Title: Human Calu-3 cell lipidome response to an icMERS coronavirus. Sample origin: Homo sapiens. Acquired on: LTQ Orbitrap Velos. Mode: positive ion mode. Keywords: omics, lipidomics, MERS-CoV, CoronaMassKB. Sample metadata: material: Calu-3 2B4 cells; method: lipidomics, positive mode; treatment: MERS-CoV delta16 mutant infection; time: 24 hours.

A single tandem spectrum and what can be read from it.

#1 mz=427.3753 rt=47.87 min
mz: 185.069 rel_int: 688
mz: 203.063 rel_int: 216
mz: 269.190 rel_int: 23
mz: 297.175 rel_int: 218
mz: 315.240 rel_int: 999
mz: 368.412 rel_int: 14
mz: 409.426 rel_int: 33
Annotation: The ion is C26H51O4+. This scan alone may not settle the call. Some main peaks are unassigned, so the spectrum may be mixed.
